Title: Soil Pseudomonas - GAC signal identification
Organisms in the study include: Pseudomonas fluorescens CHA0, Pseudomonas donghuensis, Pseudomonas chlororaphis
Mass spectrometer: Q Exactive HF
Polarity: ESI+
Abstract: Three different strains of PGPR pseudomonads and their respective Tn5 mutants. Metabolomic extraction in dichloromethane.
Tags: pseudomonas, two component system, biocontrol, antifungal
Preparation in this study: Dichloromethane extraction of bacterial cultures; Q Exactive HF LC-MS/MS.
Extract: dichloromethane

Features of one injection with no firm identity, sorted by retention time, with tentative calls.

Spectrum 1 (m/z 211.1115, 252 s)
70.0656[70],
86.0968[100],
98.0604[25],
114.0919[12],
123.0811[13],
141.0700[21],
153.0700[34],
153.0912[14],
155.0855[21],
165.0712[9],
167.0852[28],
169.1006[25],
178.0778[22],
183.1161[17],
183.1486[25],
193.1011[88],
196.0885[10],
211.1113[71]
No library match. No confident formula. Neutral losses: H2O to 193.1011, CO to 183.1161, C2H2O to 169.1006. Small ions: 155.0855 C12H11+, 141.0700 C11H9+, 86.0968 C5H12N+. Possible markers: 86.0968 (leucine or isoleucine immonium).

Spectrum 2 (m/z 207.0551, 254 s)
165.0696[5],
179.0602[100] [C12H7N2+ (CO lost)],
179.0852[7],
192.0932[5],
197.0707[22],
207.0550[19] [C13H7N2O+ precursor]
[M+H-H2O]+ of C13H8N2O2; best candidate, uncertain: phenazine-1-carboxylic acid, O=C(O)c1cccc2nc3ccccc3nc12. Another ion of the same compound would help confirm this.

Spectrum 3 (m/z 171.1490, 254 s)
55.0549[15] [C4H7+],
72.0449[92] [C3H6NO+ (C6H13N lost)],
83.0860[25] [C6H11+ (C3H8N2O lost)],
89.0713[100] [C3H9N2O+ (C6H10 lost)],
91.0546[12] [C7H7+ (C2H12N2O lost)],
117.0698[10],
129.0699[88],
142.1464[6],
143.0854[24],
159.0565[4],
171.1490[92] [C9H19N2O+ precursor]
Ion C9H19N2O+, likely [M+H]+ of C9H18N2O; structure open. A better scan would help confirm this.
Candidates for C9H18N2O [M+H]+, with the chance of each: 26% 3-Cyclohexyl-1,1-dimethylurea, CN(C)C(=O)NC1CCCCC1; 74% not listed

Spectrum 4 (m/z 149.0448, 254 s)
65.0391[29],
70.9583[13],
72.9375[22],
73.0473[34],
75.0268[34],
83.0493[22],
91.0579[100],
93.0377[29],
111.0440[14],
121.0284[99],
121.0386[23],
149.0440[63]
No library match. No confident formula. Small ions: 111.0440 C6H7O2+, 83.0493 C5H7O+.

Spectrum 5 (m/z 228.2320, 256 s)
55.0548[12] [C4H7+],
57.0706[8] [C4H9+],
67.0549[3] [C5H7+],
69.0705[19] [C5H9+],
70.0657[12] [C4H8N+],
71.0859[4] [C5H11+],
81.0704[4] [C6H9+],
83.0860[12] [C6H11+],
84.0813[14] [C5H10N+],
95.0857[5] [C7H11+],
97.1015[6] [C7H13+],
143.0853[4],
144.0889[7],
182.0750[4],
210.0691[14],
212.0576[4],
214.0637[6],
228.2321[100] [C14H30NO+ precursor]
Ion C14H30NO+, likely [M+H]+ of C14H29NO; structure open.

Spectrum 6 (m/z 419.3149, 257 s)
57.0705[53] [C4H9+],
71.0861[100] [C5H11+],
85.1016[46] [C6H13+],
149.0231[94] [C8H5O3+]
Ion C26H43O4+, likely [M+H]+ of C26H42O4; structure open. Class: Benzene and substituted derivatives.
Candidates for C26H42O4 [M+H]+, with the chance of each: 30% Diisononyl phthalate, CC(C)CCCCCCOC(=O)c1ccccc1C(=O)OCCCCCCC(C)C; 5% Bis(3,5,5-trimethylhexyl) phthalate, CC(CCOC(=O)c1ccccc1C(=O)OCCC(C)CC(C)(C)C)CC(C)(C)C; 3% bis(2,4-dimethylheptyl) benzene-1,2-dicarboxylate, CCCC(C)CC(C)COC(=O)c1ccccc1C(=O)OCC(C)CC(C)CCC; 62% not listed

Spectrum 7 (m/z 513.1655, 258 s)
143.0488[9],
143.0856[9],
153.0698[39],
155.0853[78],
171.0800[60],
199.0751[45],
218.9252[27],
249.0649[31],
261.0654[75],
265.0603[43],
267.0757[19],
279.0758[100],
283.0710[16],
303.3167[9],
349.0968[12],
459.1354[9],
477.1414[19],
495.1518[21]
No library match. No confident formula. Small ions: 155.0853 C12H11+, 143.0856 C11H11+.

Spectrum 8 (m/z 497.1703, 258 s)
155.0859[6] [C12H11+],
181.0641[7] [C13H9O+],
195.0794[4],
221.0700[5],
224.9272[6],
237.0648[4],
249.0654[100] [C15H9N2O2+],
250.0729[4],
251.0803[8],
267.0759[39] [C15H11N2O3+],
279.0750[7],
379.1046[5],
415.1422[5],
433.1514[10] [C25H23NO6+•],
443.1375[9],
451.1640[6],
461.1491[23] [C29H21N2O4+ (2 H2O lost)],
479.1589[8]
Ion formula probably C29H25N2O6+.

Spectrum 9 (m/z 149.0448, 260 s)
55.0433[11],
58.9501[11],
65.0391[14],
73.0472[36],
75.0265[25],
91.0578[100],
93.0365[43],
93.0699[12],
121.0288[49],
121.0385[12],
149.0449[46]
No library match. No confident formula.

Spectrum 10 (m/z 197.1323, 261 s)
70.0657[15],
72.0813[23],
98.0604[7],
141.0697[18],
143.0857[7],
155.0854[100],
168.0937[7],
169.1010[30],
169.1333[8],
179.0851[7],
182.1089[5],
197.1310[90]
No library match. No confident formula. Neutral losses: C2H4 to 169.1010, C3H6 to 155.0854, C4H8 to 141.0697. Small ions: 169.1010 C13H13+, 155.0854 C12H11+, 143.0857 C11H11+, 141.0697 C11H9+.

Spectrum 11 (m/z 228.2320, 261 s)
55.0549[12] [C4H7+],
57.0706[10] [C4H9+],
67.0547[4] [C5H7+],
69.0705[18] [C5H9+],
70.0657[9] [C4H8N+],
71.0858[4] [C5H11+],
81.0700[4] [C6H9+],
83.0860[10] [C6H11+],
84.0812[11] [C5H10N+],
95.0856[4] [C7H11+],
97.1014[5] [C7H13+],
98.0964[2] [C6H12N+],
143.0849[5],
144.0888[12],
210.0679[2],
210.1351[3],
210.2215[3] [C14H28N+ (H2O lost)],
228.2318[100] [C14H30NO+ precursor]
Ion C14H30NO+, likely [M+H]+ of C14H29NO; structure open.

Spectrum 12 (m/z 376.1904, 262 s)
129.0698[7] [C10H9+],
141.0698[5] [C11H9+],
146.0604[6] [C9H8NO+],
183.1169[16] [C14H15+],
219.2090[25],
246.0920[14] [C17H12NO+],
256.1123[7] [C19H14N+],
262.1242[7],
272.1063[9] [C19H14NO+],
274.1223[18] [C19H16NO+],
288.1377[20] [C20H18NO+ (C4H8O2 lost)],
303.3331[5],
312.1787[6],
330.1848[51] [C23H24NO+ (CH2O2 lost)],
334.1417[6],
340.1697[12] [C24H22NO+ (2 H2O lost)],
358.1791[100],
376.1886[15] [C24H26NO3+ precursor]
Ion C24H26NO3+, likely [M+H]+ of C24H25NO3; structure open.

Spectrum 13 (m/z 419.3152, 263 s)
57.0705[48] [C4H9+],
71.0861[100] [C5H11+],
85.1016[43] [C6H13+],
149.0233[81] [C8H5O3+]
Ion C26H43O4+, likely [M+H]+ of C26H42O4; structure open. Class: Benzene and substituted derivatives.
Candidates for C26H42O4 [M+H]+, with the chance of each: 30% Diisononyl phthalate, CC(C)CCCCCCOC(=O)c1ccccc1C(=O)OCCCCCCC(C)C; 5% Bis(3,5,5-trimethylhexyl) phthalate, CC(CCOC(=O)c1ccccc1C(=O)OCCC(C)CC(C)(C)C)CC(C)(C)C; 3% bis(2,4-dimethylheptyl) benzene-1,2-dicarboxylate, CCCC(C)CC(C)COC(=O)c1ccccc1C(=O)OCC(C)CC(C)CCC; 62% not listed

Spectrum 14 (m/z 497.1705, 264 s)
193.0765[6] [C13H9N2+],
217.0861[7] [C13H13O3+],
223.0500[11] [C13H7N2O2+],
249.0655[100] [C15H9N2O2+],
267.0761[55] [C15H11N2O3+],
415.1430[5],
443.1378[5],
461.1476[7],
479.1608[6] [C29H23N2O5+ (H2O lost)],
497.1669[6] [C29H25N2O6+ precursor]
Ion formula probably C29H25N2O6+.

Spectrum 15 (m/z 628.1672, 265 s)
100.0398[5] [C4H6NO2+],
146.0449[5] [C5H8NO4+],
178.0499[8] [C9H8NO3+],
188.0341[57] [C10H6NO3+],
201.0655[6] [C11H9N2O2+],
207.0550[26] [C13H7N2O+],
221.8163[4],
225.0656[100] [C13H9N2O2+],
229.0605[20] [C12H9N2O3+],
231.0767[6] [C12H11N2O3+],
259.0708[28] [C13H11N2O4+],
305.0764[5] [C14H13N2O6+],
356.0861[6],
358.1041[6] [C17H16N3O6+],
374.0973[6],
404.1082[48]
Ion formula probably C31H26N5O10+.

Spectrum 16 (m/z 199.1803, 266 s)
72.0449[7] [C3H6NO+],
74.0969[100] [C4H12N+],
83.0860[9] [C6H11+],
100.0760[31] [C5H10NO+ (C6H13N lost)],
129.0699[12],
143.0853[5],
181.1008[12],
199.1801[27] [C11H23N2O+ precursor]
Tentatively 3-cyclohexyl-1,1-diethylurea, CCN(CC)C(=O)NC1CCCCC1 or a related isomer (C11H22N2O, [M+H]+). Class: Organic carbonic acids and derivatives.
Candidates for C11H22N2O [M+H]+, with the chance of each: 36% 3-cyclohexyl-1,1-diethylurea, CCN(CC)C(=O)NC1CCCCC1; 64% not listed

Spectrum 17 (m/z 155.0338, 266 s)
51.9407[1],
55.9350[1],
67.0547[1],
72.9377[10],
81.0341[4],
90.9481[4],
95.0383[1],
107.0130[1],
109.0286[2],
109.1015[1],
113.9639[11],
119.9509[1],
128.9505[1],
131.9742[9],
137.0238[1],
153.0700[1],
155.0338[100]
Ion C7H7O4+, likely [M+H]+ of C7H6O4; structure open.

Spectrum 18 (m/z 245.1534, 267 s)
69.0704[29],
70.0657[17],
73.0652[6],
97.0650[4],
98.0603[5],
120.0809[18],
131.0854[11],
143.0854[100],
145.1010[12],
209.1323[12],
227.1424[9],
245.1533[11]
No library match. No confident formula. Neutral losses: 2 H2O to 209.1323. Small ions: 145.1010 C11H13+, 143.0854 C11H11+, 131.0854 C10H11+, 73.0652 C4H9O+.

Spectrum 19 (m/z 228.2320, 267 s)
55.0549[10] [C4H7+],
57.0704[9] [C4H9+],
67.0547[3] [C5H7+],
69.0704[12] [C5H9+],
70.0656[8] [C4H8N+],
71.0859[4] [C5H11+],
81.0706[2] [C6H9+],
83.0860[10] [C6H11+],
84.0813[10] [C5H10N+],
95.0859[3] [C7H11+],
97.1014[4] [C7H13+],
116.1068[3] [C6H14NO+],
143.0854[2],
144.0891[4],
193.8694[2],
210.0664[2],
210.2221[2] [C14H28N+ (H2O lost)],
228.2320[100] [C14H30NO+ precursor]
Ion C14H30NO+, likely [M+H]+ of C14H29NO; structure open.

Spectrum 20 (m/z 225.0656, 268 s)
179.0601[16] [C12H7N2+ (CH2O2 lost)],
197.0708[2] [C12H9N2O+ (CO lost)],
207.0550[42] [C13H7N2O+ (H2O lost)],
225.0655[100] [C13H9N2O2+ precursor]
Likely phenazine-1-carboxylic acid, O=C(O)c1cccc2nc3ccccc3nc12 (C13H8N2O2, [M+H]+). Class: Diazanaphthalenes.
Candidates for C13H8N2O2 [M+H]+, with the chance of each: 90% phenazine-1-carboxylic acid, O=C(O)c1cccc2nc3ccccc3nc12; 10% not listed

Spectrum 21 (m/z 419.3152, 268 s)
57.0705[54] [C4H9+],
71.0861[100] [C5H11+],
84.0627[5],
85.1016[43] [C6H13+],
121.1455[5],
127.0656[5],
136.8382[4],
149.0233[86] [C8H5O3+],
219.0177[30],
278.2803[5],
303.3325[8],
352.9754[5],
353.1038[5],
374.7511[5]
Ion C26H43O4+, likely [M+H]+ of C26H42O4; structure open. Class: Benzene and substituted derivatives.
Candidates for C26H42O4 [M+H]+, with the chance of each: 30% Diisononyl phthalate, CC(C)CCCCCCOC(=O)c1ccccc1C(=O)OCCCCCCC(C)C; 5% Bis(3,5,5-trimethylhexyl) phthalate, CC(CCOC(=O)c1ccccc1C(=O)OCCC(C)CC(C)(C)C)CC(C)(C)C; 3% bis(2,4-dimethylheptyl) benzene-1,2-dicarboxylate, CCCC(C)CC(C)COC(=O)c1ccccc1C(=O)OCC(C)CC(C)CCC; 62% not listed

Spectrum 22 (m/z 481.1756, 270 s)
167.0854[5] [C13H11+],
197.0696[5],
223.0500[43] [C13H7N2O2+],
241.0604[100] [C13H9N2O3+],
249.0656[40] [C15H9N2O2+],
251.0814[5] [C15H11N2O2+],
265.0609[4] [C15H9N2O3+],
267.0765[23] [C15H11N2O3+],
303.3258[5],
417.1589[6],
435.1686[5],
445.1534[4],
463.1659[5] [C29H23N2O4+ (H2O lost)]
Ion formula probably C29H25N2O5+.

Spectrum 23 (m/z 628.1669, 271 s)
74.0969[11] [C4H12N+],
100.0396[5] [C4H6NO2+],
146.0450[8] [C5H8NO4+],
150.9103[4],
178.0502[5] [C9H8NO3+],
188.0341[59] [C10H6NO3+],
201.0653[7] [C11H9N2O2+],
206.0448[5] [C10H8NO4+],
207.0550[28] [C13H7N2O+],
225.0654[100] [C13H9N2O2+],
229.0595[19] [C10H7N5O2+•],
231.0773[6] [C12H11N2O3+],
259.0708[26] [C13H11N2O4+],
356.0841[5] [C12H14N5O8+],
358.1024[7],
374.0958[8],
404.1093[42] [C18H18N3O8+]
Ion formula probably C31H26N5O10+.

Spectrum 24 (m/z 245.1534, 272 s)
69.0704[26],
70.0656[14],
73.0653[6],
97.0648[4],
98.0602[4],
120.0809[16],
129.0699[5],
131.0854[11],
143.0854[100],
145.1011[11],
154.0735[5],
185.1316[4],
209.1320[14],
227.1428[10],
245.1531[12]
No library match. No confident formula. Neutral losses: 2 H2O to 209.1320. Small ions: 145.1011 C11H13+, 143.0854 C11H11+, 131.0854 C10H11+, 73.0653 C4H9O+, 70.0656 C4H8N+.

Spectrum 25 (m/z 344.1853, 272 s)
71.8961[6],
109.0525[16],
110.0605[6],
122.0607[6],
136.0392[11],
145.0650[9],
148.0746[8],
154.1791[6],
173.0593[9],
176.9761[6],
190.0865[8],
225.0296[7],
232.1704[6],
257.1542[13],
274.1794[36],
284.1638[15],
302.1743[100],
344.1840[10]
The ion is C20H26NO4+.
